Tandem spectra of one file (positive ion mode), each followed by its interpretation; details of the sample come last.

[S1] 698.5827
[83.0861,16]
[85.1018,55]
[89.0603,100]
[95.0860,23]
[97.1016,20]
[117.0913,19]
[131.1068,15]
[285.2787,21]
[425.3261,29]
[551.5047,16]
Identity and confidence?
By mass alone: 97.1016 C7H13+, 95.0860 C7H11+, 89.0603 C4H9O2+, 85.1018 C6H13+, 83.0861 C6H11+. RT = 440 s

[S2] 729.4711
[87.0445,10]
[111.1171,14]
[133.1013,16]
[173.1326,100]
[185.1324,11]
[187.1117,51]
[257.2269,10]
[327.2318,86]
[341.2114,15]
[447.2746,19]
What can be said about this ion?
Ranked ion formulas (unconfirmed): C39H70O10P+ (100% of fragment height); C46H65O7+ (96% of fragment height). If right, neutral C39H69O10P, [M+H]+. Under C39H70O10P+: peaks explained: 257.2269 C19H29+, 187.1117 C13H15O+, 185.1324 C14H17+, 173.1326 C13H17+, 133.1013 C10H13+, 111.1171 C8H15+, 87.0445 C4H7O2+. RT = 442 s

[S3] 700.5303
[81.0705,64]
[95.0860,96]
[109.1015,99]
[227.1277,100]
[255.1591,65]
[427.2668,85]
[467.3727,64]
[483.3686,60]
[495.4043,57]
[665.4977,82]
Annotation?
Mass differences fit H2O + NH3 to 665.4977. By mass alone: 109.1015 C8H13+, 95.0860 C7H11+, 81.0705 C6H9+. RT = 443 s

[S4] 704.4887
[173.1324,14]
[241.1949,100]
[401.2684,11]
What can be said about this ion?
By mass alone: 173.1324 C13H17+. Ranked ion formulas (unconfirmed): C44H66NO6+ (100% of fragment height); C37H71NO9P+ (100% of fragment height). RT = 444 s

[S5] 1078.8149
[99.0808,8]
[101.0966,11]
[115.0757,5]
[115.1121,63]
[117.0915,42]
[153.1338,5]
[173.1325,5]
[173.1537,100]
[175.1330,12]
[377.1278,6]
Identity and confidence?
By mass alone: 173.1325 C13H17+, 117.0915 C6H13O2+, 101.0966 C6H13O+. RT = 445 s

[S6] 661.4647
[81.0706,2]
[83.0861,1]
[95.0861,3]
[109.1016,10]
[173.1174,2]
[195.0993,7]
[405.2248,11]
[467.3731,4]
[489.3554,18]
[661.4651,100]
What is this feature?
Tentative composition C37H66NaO8+. RT = 445 s.
Fragment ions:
- 81.0706: C6H9+
- 83.0861: C6H11+
- 95.0861: C7H11+
- 109.1016: C8H13+
- 173.1174: C9H17O3+
- 195.0993: C9H16NaO3+
- 405.2248: C21H34NaO6+
- 489.3554: C28H50NaO5+
- 661.4651: precursor

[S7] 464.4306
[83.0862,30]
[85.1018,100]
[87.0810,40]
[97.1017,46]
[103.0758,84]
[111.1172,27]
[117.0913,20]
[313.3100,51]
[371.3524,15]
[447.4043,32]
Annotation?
Likely formula C26H54O5 ([M+NH4]+, ion C26H58NO5+). Class: Organooxygen compounds. Estimated probability 0.88. RT = 445 s.
Structure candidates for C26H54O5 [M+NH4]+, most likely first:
- CCCCCCCCCCCCCCOCC(C)OCC(C)OCC(C)OCC(C)O (in silico): 0.19
- something else: 0.81
Fragment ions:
- 83.0862: C6H11+
- 85.1018: C6H13+
- 87.0810: C5H11O+
- 97.1017: C7H13+
- 103.0758: C5H11O2+
- 111.1172: C8H15+
- 117.0913: C6H13O2+
- 371.3524: C23H47O3+
- 447.4043: C26H55O5+

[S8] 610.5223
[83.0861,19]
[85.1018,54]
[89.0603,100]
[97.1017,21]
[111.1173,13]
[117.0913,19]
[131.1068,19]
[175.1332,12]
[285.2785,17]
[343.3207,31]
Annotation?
Tentative composition C33H72NO8+. Estimated probability 0.66. RT = 447 s.
Structure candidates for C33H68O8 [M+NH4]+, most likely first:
- CCCCCCCCCCCCCCOCC(C)OCC(C)OCC(C)OCC(C)OCC(C)OCCOCCO: 0.11
- CCCCCCCCCCCCCCOCCOCCOC(C)COC(C)COC(C)COC(C)COC(C)CO (in silico): 0.03
- something else: 0.86
Fragment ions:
- 83.0861: C6H11+
- 85.1018: C6H13+
- 97.1017: C7H13+
- 111.1173: C8H15+
- 117.0913: C6H13O2+
- 131.1068: C7H15O2+
- 175.1332: C9H19O3+
- 285.2785: C18H37O2+

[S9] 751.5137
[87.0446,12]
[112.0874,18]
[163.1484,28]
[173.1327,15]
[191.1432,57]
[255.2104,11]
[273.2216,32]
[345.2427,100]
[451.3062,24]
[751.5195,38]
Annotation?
By mass alone: 173.1327 C13H17+, 163.1484 C12H19+, 87.0446 C4H7O2+. RT = 447 s

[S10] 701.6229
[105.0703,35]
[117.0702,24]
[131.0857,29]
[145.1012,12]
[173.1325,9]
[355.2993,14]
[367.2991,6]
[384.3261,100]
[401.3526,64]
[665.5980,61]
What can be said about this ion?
[M+H]+ of C44H80N2O4; a weak lead is CCCCCCC(O)CCCCCCCCCCC(=O)NCc1cccc(CNC(=O)CCCCCCCCCCC(O)CCCCCC)c1 or something close to it. Class: Fatty Acyls. Estimated probability 0.53. RT = 447 s.
Structure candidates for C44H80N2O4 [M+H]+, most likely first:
- CCCCCCC(O)CCCCCCCCCCC(=O)NCc1cccc(CNC(=O)CCCCCCCCCCC(O)CCCCCC)c1: 0.53
- something else: 0.47
Fragment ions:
- 105.0703: C8H9+
- 117.0702: C9H9+
- 131.0857: C10H11+
- 145.1012: C11H13+
- 173.1325: C13H17+
- 355.2993: C25H39O+
- 367.2991: C26H39O+
- 384.3261: C26H42NO+
- 401.3526: C26H45N2O+
- 665.5980: C44H77N2O2+

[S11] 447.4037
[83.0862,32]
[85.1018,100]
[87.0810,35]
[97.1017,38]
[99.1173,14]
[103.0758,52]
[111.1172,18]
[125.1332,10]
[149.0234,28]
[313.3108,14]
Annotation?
Tentative composition C26H55O5+. Another ion of the same compound would help confirm this. Estimated probability 0.86. RT = 448 s.
Fragment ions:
- 83.0862: C6H11+
- 85.1018: C6H13+
- 87.0810: C5H11O+
- 97.1017: C7H13+
- 99.1173: C7H15+
- 103.0758: C5H11O2+
- 111.1172: C8H15+
- 125.1332: C9H17+
- 313.3108: C20H41O2+

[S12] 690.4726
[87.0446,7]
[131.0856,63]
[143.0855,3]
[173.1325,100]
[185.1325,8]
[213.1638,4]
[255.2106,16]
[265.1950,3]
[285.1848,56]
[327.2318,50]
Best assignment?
By mass alone: 173.1325 C13H17+, 131.0856 C10H11+, 87.0446 C4H7O2+. Ranked ion formulas (unconfirmed): C43H64NO6+ (100% of fragment height); C36H69NO9P+ (100% of fragment height). RT = 451 s

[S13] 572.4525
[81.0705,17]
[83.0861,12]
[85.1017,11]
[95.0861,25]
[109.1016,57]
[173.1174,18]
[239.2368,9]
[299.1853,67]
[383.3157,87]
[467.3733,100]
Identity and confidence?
Tentative composition C32H62NO7+. RT = 454 s.
Fragment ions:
- 81.0705: C6H9+
- 83.0861: C6H11+
- 85.1017: C6H13+
- 95.0861: C7H11+
- 109.1016: C8H13+
- 173.1174: C9H17O3+
- 239.2368: C16H31O+
- 299.1853: C16H27O5+
- 383.3157: C23H43O4+
- 467.3733: C28H51O5+

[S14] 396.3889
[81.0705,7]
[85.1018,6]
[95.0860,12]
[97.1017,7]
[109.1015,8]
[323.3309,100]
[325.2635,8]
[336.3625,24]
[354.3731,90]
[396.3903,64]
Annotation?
By mass alone: 109.1015 C8H13+, 97.1017 C7H13+, 95.0860 C7H11+, 85.1018 C6H13+, 81.0705 C6H9+. RT = 455 s

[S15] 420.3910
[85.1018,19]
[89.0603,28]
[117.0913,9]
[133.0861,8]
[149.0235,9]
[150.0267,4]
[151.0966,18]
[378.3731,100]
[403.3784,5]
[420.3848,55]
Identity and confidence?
By mass alone: 89.0603 C4H9O2+, 85.1018 C6H13+. RT = 455 s

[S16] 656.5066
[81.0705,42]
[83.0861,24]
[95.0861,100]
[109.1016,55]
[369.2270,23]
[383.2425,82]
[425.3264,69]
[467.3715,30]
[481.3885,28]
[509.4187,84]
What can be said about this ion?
Tentative composition C37H70NO8+. A better scan would help confirm this. Estimated probability 0.70. RT = 456 s.
Structure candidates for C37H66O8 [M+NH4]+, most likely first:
- Bullatalicin, CCCCCCCCCCC(O)C1CCC(C(O)CCC(O)C2CCC(CCCCCCCC(O)CC3=CC(C)OC3=O)O2)O1: 0.13
- something else: 0.87
Fragment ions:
- 81.0705: C6H9+
- 83.0861: C6H11+
- 95.0861: C7H11+
- 109.1016: C8H13+
- 369.2270: C20H33O6+
- 383.2425: C21H35O6+
- 425.3264: C25H45O5+
- 481.3885: C29H53O5+

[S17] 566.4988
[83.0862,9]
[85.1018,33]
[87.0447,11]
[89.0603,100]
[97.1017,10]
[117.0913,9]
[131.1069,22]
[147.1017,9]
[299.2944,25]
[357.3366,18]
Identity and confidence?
[M+NH4]+ of C31H64O7; a weak lead is CCCCCCCCCCCCCCCOCC(C)OCC(C)OCC(C)OCC(C)OCCOCCO or something close to it. Class: Organooxygen compounds. Estimated probability 0.50. RT = 457 s.
Structure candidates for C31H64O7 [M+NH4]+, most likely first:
- CCCCCCCCCCCCCCCOCC(C)OCC(C)OCC(C)OCC(C)OCCOCCO: 0.21
- something else: 0.79
Fragment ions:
- 83.0862: C6H11+
- 85.1018: C6H13+
- 87.0447: C4H7O2+
- 97.1017: C7H13+
- 117.0913: C6H13O2+
- 131.1069: C7H15O2+
- 147.1017: C7H15O3+
- 299.2944: C19H39O2+

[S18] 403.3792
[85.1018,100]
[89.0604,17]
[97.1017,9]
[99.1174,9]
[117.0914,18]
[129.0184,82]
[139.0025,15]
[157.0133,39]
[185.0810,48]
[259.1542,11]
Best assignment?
Likely formula C24H50O4 ([M+H]+, ion C24H51O4+). RT = 457 s

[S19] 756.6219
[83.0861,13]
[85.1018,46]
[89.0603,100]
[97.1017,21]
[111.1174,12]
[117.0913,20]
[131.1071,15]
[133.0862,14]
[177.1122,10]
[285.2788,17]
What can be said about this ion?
Likely formula C40H82O11 ([M+NH4]+, ion C40H86NO11+). Estimated probability 0.80. RT = 459 s.
Structure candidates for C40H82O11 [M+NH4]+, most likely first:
- CCCCCCCCCCCCCCOCCOCCOCCOCCOCCOCCOCCOCCOCCOCCOCCCCCC (in silico): 0.05
- CCCCCCCCCCCCCCOCC(C)OCC(C)OCC(C)OCC(C)OCC(C)OCC(C)OCCOCCOCCOCCO: 0.05
- something else: 0.90
Fragment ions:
- 83.0861: C6H11+
- 85.1018: C6H13+
- 97.1017: C7H13+
- 111.1174: C8H15+
- 117.0913: C6H13O2+
- 131.1071: C7H15O2+
- 285.2788: C18H37O2+

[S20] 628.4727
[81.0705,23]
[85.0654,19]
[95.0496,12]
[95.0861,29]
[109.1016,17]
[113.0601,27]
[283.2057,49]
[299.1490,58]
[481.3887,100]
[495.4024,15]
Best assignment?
By mass alone: 109.1016 C8H13+, 95.0861 C7H11+, 95.0496 C6H7O+, 85.0654 C5H9O+, 81.0705 C6H9+. Ranked ion formulas (unconfirmed): C34H66N3O5S+ (97% of fragment height). RT = 460 s

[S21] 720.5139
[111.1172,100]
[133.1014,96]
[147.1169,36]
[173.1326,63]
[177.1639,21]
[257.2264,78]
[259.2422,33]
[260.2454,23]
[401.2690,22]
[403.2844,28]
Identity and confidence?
By mass alone: 173.1326 C13H17+, 147.1169 C11H15+, 133.1014 C10H13+, 111.1172 C8H15+. RT = 461 s

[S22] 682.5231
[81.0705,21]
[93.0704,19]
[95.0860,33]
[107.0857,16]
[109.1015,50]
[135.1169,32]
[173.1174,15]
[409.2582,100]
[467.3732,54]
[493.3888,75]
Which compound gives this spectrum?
Tentative composition C39H72NO8+. Another ion of the same compound would help confirm this. Estimated probability 0.66. RT = 464 s.
Fragment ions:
- 81.0705: C6H9+
- 93.0704: C7H9+
- 95.0860: C7H11+
- 107.0857: C8H11+
- 109.1015: C8H13+
- 135.1169: C10H15+
- 173.1174: C9H17O3+
- 409.2582: C23H37O6+
- 467.3732: C28H51O5+
- 493.3888: C30H53O5+

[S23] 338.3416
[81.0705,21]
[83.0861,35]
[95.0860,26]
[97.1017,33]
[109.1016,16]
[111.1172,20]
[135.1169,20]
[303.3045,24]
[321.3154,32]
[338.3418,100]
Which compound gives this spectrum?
Likely formula C22H43NO ([M+H]+, ion C22H44NO+). Class: Fatty Acyls. Estimated probability 0.98. RT = 466 s.
Fragment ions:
- 81.0705: C6H9+
- 83.0861: C6H11+
- 95.0860: C7H11+
- 97.1017: C7H13+
- 109.1016: C8H13+
- 111.1172: C8H15+
- 135.1169: C10H15+
- 303.3045: C22H39+
- 321.3154: C22H41O+
- 338.3418: precursor

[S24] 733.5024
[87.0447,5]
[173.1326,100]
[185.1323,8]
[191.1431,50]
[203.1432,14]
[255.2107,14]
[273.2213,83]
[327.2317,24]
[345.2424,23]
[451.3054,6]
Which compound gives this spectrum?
Tentative composition C46H69O7+. Estimated probability 0.50. RT = 466 s.
Fragment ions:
- 87.0447: C4H7O2+
- 173.1326: C13H17+
- 185.1323: C14H17+
- 191.1431: C13H19O+
- 203.1432: C14H19O+
- 255.2107: C19H27+
- 273.2213: C19H29O+
- 327.2317: C22H31O2+
- 345.2424: C22H33O3+
- 451.3054: C26H43O6+

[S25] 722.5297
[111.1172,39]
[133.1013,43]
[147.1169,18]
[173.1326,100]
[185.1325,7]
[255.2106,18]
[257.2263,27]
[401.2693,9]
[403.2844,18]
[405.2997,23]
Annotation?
By mass alone: 173.1326 C13H17+, 147.1169 C11H15+, 133.1013 C10H13+, 111.1172 C8H15+. RT = 466 s

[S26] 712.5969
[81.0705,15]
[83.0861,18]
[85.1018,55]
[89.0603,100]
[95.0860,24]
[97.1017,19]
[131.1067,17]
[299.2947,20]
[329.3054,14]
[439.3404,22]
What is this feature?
By mass alone: 97.1017 C7H13+, 95.0860 C7H11+, 89.0603 C4H9O2+, 85.1018 C6H13+, 83.0861 C6H11+, 81.0705 C6H9+. RT = 467 s

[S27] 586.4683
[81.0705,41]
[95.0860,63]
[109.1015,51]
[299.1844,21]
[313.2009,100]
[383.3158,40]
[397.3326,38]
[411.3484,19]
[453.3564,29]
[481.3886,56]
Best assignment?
Ranked ion formulas (unconfirmed): C33H64NO7+ (95% of fragment height). Under C33H64NO7+: assigned ions: 481.3886 C29H53O5+, 453.3564 C27H49O5+, 411.3484 C25H47O4+, 397.3326 C24H45O4+, 383.3158 C23H43O4+, 313.2009 C17H29O5+, 109.1015 C8H13+, 95.0860 C7H11+, 81.0705 C6H9+. RT = 469 s

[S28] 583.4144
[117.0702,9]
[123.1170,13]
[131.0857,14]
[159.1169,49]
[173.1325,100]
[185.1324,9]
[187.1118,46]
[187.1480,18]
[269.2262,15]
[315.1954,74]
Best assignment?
Tentative composition C40H55O3+. Class: Prenol lipids. Estimated probability 0.59. RT = 470 s.
Structure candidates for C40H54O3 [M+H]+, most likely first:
- Flexixanthin, CC(C=CC=C(C)C=CC=C(C)C=CCC(C)(C)O)=CC=CC=C(C)C=CC=C(C)C=CC1=C(C)C(=O)C(O)CC1(C)C: 0.14
- fritschiellaxanthin, CC(C=CC=C(C)C=CC1=C(C)C(=O)C(O)CC1(C)C)=CC=CC=C(C)C=CC=C(C)C=CC1C(C)=CC(O)CC1(C)C: 0.09
- Deinoxanthin, CC(C=CC=C(C)C=CC=C(C)C=CCC(C)(C)O)=CC=CC=C(C)C=CC=C(C)C=CC1=C(C)C(=O)CC(O)C1(C)C: 0.07
- CC(C=CC=C(C)C=CC1=C(C)C(O)=C(O)CC1(C)C)=CC=CC=C(C)C=CC=C(C)C=CC1C(C)=CC(O)CC1(C)C: 0.04
- 1,1'-(OH)2-2-keto-3,4,3',4'-tetradehydrolycopene, CC(C=CC=C(C)C=CC=C(C)C=CCC(C)(C)O)=CC=CC=C(C)C=CC=C(C)C=CC=C(C)C=CC(=O)C(C)(C)O: 0.04
- something else: 0.62
Fragment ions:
- 117.0702: C9H9+
- 123.1170: C9H15+
- 131.0857: C10H11+
- 159.1169: C12H15+
- 173.1325: C13H17+
- 185.1324: C14H17+
- 187.1118: C13H15O+
- 187.1480: C14H19+
- 269.2262: C20H29+
- 315.1954: C20H27O3+

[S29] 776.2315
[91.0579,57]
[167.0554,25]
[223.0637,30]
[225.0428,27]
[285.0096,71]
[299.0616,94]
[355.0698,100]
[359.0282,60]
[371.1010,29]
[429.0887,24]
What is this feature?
Reads as siloxane background ion. Estimated probability 0.95. RT = 472 s

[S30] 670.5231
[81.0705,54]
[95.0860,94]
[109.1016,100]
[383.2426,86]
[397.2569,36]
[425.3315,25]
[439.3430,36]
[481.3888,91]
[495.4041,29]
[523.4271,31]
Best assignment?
Tentative composition C38H72NO8+. A better scan would help confirm this. Estimated probability 0.77. RT = 472 s.
Fragment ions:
- 81.0705: C6H9+
- 95.0860: C7H11+
- 109.1016: C8H13+
- 383.2426: C21H35O6+
- 439.3430: C26H47O5+
- 481.3888: C29H53O5+
- 495.4041: C30H55O5+
- 523.4271: C31H57NO5+•

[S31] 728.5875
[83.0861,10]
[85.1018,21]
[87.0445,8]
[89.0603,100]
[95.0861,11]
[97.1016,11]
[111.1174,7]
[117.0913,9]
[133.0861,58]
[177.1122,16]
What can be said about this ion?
[M+NH4]+ of C38H78O11; a weak lead is CCCCCCCCCCCCCCCCCCOCCOCCOCCOCCOCCOCCOCCOCCOCCOCCO or something close to it. Class: Organooxygen compounds. Estimated probability 0.51. RT = 473 s.
Structure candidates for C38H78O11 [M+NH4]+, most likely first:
- CCCCCCCCCCCCCCCCCCOCCOCCOCCOCCOCCOCCOCCOCCOCCOCCO: 0.51
- something else: 0.49
Fragment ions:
- 83.0861: C6H11+
- 85.1018: C6H13+
- 87.0445: C4H7O2+
- 95.0861: C7H11+
- 97.1016: C7H13+
- 111.1174: C8H15+
- 117.0913: C6H13O2+

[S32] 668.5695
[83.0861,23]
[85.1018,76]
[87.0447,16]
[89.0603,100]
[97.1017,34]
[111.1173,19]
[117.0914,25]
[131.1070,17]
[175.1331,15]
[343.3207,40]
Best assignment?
Tentative composition C36H78NO9+. Estimated probability 0.53. RT = 473 s.
Fragment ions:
- 83.0861: C6H11+
- 85.1018: C6H13+
- 87.0447: C4H7O2+
- 97.1017: C7H13+
- 111.1173: C8H15+
- 117.0914: C6H13O2+
- 131.1070: C7H15O2+
- 175.1331: C9H19O3+
- 343.3207: C21H43O3+

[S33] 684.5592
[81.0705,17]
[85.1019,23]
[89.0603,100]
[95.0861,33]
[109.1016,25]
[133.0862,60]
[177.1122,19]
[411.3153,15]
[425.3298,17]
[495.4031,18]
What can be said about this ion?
Likely formula C36H74O10 ([M+NH4]+, ion C36H78NO10+). Estimated probability 0.75. RT = 474 s.
Structure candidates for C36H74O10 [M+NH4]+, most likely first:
- CCCCCCCCCCCCCCCCCCOCCOCCOCCOCCOCCOCCOCCOCCOCCO: 0.38
- something else: 0.62
Fragment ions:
- 81.0705: C6H9+
- 85.1019: C6H13+
- 95.0861: C7H11+
- 109.1016: C8H13+

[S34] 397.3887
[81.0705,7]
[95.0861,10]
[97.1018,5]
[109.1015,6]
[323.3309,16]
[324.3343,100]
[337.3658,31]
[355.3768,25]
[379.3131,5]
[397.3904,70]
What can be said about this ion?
By mass alone: 109.1015 C8H13+, 97.1018 C7H13+, 95.0861 C7H11+, 81.0705 C6H9+. RT = 474 s

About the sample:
Acquired on: Q Exactive
Study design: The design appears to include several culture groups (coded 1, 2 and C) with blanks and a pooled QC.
Run type: blank
Project: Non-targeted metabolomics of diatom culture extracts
Tags: Diatom, Exometabolome, Environmental Metabolomics
Repository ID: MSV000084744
